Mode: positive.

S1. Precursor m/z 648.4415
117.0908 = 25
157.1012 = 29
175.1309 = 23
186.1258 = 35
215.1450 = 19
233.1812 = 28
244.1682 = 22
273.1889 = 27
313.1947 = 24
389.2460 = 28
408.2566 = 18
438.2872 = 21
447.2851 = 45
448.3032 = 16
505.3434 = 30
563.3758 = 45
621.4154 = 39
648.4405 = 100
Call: By mass alone: 157.1012 C12H13+. Formula: undetermined. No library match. RT 678 s.

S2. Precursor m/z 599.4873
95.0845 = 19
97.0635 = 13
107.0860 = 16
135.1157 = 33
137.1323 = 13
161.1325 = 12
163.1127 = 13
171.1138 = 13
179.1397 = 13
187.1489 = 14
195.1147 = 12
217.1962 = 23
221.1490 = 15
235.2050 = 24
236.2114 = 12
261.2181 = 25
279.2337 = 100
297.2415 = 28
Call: Ion formula C35H67O7+; adduct and structure open. Another ion of the same compound would help confirm this. RT 503 s.

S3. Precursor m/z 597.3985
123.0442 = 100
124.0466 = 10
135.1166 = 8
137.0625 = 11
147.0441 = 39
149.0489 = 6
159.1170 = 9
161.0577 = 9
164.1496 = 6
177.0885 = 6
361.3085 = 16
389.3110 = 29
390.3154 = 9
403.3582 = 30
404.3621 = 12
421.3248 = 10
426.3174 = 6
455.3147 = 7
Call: By mass alone: 159.1170 C12H15+, 135.1166 C10H15+, 123.0442 C7H7O2+. Formula: undetermined. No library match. RT 457 s.

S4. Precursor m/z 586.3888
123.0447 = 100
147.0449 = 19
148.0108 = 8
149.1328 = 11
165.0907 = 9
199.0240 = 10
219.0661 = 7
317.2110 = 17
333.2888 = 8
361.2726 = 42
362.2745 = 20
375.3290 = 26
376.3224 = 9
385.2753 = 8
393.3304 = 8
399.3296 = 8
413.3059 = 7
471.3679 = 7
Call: By mass alone: 149.1328 C11H17+, 123.0447 C7H7O2+. Formula: undetermined. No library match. RT 425 s.

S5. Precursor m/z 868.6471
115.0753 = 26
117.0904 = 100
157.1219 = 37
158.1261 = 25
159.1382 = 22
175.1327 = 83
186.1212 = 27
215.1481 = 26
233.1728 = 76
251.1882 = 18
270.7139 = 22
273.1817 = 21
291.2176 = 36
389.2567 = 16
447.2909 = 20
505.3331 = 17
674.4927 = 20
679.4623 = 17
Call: By mass alone: 159.1382 C9H19O2+, 115.0753 C6H11O2+. Formula: undetermined. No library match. RT 619 s.

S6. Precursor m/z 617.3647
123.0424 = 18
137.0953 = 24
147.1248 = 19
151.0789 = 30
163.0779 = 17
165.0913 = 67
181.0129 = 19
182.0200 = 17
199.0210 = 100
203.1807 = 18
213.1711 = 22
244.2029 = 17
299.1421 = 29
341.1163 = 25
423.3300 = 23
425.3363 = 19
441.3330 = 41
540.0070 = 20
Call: Neutral losses: C6H8O6 to 441.3330. By mass alone: 147.1248 C5H15N4O+. Formula: undetermined. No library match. RT 343 s.

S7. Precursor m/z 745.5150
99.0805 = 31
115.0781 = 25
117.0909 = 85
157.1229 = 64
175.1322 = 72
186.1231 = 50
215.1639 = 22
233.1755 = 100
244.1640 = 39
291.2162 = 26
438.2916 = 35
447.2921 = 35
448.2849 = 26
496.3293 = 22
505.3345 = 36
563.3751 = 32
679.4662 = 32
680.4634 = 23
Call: By mass alone: 157.1229 C9H17O2+, 99.0805 C6H11O+. Formula: undetermined. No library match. RT 631 s.

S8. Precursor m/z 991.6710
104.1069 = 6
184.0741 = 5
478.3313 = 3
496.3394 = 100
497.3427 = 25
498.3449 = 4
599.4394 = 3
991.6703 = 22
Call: Ion formula probably C48H101N2O14P2+. Likely class: Glycerophospholipids. Confidence 0.82. RT 401 s.
Peak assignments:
- 991.6703 = precursor
- 184.0741 = C5H15NO4P+
- 104.1069 = C5H14NO+

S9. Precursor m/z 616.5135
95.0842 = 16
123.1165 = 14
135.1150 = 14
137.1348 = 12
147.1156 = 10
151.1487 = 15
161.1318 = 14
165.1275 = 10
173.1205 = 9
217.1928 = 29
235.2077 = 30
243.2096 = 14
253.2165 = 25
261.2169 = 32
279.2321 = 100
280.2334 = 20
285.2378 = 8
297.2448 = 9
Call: Ion formula probably C35H70NO7+. RT 503 s.
Peak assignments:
- 279.2321 = C18H31O2+
- 253.2165 = C16H29O2+
- 243.2096 = C18H27+
- 165.1275 = C11H17O+
- 161.1318 = C12H17+
- 151.1487 = C11H19+
- 123.1165 = C9H15+

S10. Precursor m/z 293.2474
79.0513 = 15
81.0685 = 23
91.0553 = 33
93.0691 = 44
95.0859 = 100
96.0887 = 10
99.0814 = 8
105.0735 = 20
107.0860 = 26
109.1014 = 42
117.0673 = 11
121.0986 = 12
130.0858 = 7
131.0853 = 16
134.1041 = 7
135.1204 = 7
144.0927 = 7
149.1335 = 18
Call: Ion formula probably C19H33O2+. This spectrum alone may not be enough to confirm it. Confidence 0.59. RT 460 s.
Peak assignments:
- 131.0853 = C10H11+
- 109.1014 = C8H13+
- 107.0860 = C8H11+
- 99.0814 = C6H11O+
- 95.0859 = C7H11+
- 93.0691 = C7H9+

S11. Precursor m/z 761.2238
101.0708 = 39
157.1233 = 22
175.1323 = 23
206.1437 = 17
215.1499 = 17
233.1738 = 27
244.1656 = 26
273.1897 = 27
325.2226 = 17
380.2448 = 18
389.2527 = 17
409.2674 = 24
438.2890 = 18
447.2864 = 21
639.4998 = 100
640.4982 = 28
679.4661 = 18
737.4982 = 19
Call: By mass alone: 101.0708 C4H9N2O+. Formula: undetermined. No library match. RT 702 s.

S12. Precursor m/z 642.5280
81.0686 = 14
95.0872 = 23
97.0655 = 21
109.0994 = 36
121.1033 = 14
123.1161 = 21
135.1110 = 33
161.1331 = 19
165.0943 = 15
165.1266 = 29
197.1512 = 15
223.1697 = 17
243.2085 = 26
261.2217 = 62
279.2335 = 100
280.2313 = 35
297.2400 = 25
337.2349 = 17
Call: Ion formula probably C37H72NO7+. A better scan would help confirm this. RT 524 s.

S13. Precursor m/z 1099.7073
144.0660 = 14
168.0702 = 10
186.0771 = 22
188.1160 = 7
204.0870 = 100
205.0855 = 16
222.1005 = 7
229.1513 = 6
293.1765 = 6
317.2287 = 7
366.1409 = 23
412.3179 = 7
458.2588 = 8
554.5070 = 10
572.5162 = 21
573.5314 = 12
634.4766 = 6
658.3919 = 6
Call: Ion formula probably C54H103N2O20+. Confidence 0.75. RT 545 s.
Peak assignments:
- 458.2588 = C19H40NO11+
- 366.1409 = C14H24NO10+
- 205.0855 = C12H13O3+
- 204.0870 = C8H14NO5+
- 144.0660 = C6H10NO3+

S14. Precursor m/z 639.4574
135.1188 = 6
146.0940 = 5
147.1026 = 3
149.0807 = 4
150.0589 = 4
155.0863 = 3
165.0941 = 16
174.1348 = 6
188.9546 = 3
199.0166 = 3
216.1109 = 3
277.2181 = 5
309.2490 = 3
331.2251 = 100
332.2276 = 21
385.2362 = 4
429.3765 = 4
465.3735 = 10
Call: Ion formula probably C38H64NaO6+. Confidence 0.73. RT 476 s.
Peak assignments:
- 465.3735 = C32H49O2+

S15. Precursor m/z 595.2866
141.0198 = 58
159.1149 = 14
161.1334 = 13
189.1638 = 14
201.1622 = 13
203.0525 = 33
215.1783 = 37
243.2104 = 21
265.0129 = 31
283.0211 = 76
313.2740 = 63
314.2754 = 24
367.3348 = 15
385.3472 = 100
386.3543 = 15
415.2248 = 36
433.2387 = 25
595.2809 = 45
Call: Neutral losses: C6H12O6 to 415.2248. Formula: undetermined. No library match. RT 374 s.

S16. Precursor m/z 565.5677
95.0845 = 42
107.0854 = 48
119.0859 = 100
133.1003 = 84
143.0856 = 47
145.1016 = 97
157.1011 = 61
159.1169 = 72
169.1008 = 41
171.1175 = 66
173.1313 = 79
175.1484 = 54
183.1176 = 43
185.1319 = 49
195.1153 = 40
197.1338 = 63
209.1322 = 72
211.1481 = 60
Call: Ion formula probably C36H73N2O2+. A better scan would help confirm this. RT 586 s.

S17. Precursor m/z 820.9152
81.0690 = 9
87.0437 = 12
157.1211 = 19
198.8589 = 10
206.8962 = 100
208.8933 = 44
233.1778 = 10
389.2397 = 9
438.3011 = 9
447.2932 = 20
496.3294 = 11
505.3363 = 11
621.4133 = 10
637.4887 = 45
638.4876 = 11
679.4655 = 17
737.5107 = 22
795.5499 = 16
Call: By mass alone: 87.0437 C4H7O2+, 81.0690 C6H9+. Formula: undetermined. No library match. RT 668 s.

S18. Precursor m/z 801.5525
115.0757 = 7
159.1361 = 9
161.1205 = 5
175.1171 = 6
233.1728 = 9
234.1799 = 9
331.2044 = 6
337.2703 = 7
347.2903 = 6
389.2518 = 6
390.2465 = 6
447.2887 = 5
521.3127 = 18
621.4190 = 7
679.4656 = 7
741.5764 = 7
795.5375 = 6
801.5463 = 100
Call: By mass alone: 115.0757 C6H11O2+. Formula: undetermined. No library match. RT 641 s.

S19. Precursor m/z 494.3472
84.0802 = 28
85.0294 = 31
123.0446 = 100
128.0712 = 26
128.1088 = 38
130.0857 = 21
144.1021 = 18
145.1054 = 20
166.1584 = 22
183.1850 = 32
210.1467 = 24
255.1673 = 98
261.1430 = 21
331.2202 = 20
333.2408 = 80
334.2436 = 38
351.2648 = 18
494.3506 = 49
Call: Ion formula probably C28H48NO6+. RT 341 s.

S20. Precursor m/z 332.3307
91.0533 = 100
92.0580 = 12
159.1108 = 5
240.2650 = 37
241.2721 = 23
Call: Likely Benzyl-dimethyl-tetradecylammonium, CCCCCCCCCCCCCC[N+](C)(C)Cc1ccccc1 or a close isomer (C23H42N, [M]+). Likely class: Benzene and substituted derivatives. A better scan would help confirm this. Confidence 0.89. RT 637 s.
Chance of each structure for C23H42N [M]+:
- Benzyl-dimethyl-tetradecylammonium, CCCCCCCCCCCCCC[N+](C)(C)Cc1ccccc1 89%
- something else 11%
Peak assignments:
- 91.0533 = C7H7+

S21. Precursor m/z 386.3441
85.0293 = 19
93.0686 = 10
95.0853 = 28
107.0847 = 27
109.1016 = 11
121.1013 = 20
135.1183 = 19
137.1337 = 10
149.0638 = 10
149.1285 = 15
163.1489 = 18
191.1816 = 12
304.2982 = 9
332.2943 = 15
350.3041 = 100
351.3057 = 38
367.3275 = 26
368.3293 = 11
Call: By mass alone: 163.1489 C12H19+, 149.1285 C6H17N2O2+, 121.1013 C9H13+, 109.1016 C8H13+, 107.0847 C8H11+, 95.0853 C7H11+. Formula: undetermined. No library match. RT 344 s.

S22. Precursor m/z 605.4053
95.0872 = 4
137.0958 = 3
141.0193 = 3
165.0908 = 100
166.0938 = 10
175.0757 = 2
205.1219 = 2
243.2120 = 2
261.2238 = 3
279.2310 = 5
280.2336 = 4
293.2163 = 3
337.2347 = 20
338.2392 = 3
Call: Likely formula C35H56O8 ([M+H]+, ion C35H57O8+). Likely class: Prenol lipids. Confidence 0.75. RT 453 s.
Peak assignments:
- 279.2310 = C18H31O2+
- 165.0908 = C10H13O2+

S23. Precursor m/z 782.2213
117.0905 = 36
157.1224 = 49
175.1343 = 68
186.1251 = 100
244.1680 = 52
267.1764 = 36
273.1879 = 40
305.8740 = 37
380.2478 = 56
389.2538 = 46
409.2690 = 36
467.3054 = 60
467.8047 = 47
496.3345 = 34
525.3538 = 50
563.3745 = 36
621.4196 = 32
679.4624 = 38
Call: By mass alone: 157.1224 C9H17O2+. Formula: undetermined. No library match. RT 772 s.

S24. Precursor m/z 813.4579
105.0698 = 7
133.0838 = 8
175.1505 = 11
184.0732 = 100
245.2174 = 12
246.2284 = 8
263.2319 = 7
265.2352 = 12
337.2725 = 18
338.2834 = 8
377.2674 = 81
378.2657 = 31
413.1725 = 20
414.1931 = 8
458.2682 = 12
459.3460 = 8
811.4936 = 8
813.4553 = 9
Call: By mass alone: 105.0698 C8H9+. Formula: undetermined. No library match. RT 464 s.

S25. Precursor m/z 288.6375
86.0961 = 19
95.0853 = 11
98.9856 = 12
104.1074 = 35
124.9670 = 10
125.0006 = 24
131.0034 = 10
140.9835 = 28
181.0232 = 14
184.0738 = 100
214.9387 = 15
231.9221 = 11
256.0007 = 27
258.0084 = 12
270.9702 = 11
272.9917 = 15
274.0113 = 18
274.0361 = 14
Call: By mass alone: 86.0961 C5H12N+. Formula: undetermined. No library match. RT 387 s.

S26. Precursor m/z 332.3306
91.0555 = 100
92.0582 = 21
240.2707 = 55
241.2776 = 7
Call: Ion formula probably C23H42N+. This spectrum alone may not be enough to confirm it. RT 793 s.

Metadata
Sample origin: Mus musculus
Instrument: maXis
Preparation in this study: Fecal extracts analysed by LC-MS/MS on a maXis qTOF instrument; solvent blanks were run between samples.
This injection: method: maXis qTOF, LC-MS/MS; treatment: antibiotics (ampicillin, vancomycin, neomycin, metronidazole) and bile acid gavage; time: 48 hours; material: feces
Dataset: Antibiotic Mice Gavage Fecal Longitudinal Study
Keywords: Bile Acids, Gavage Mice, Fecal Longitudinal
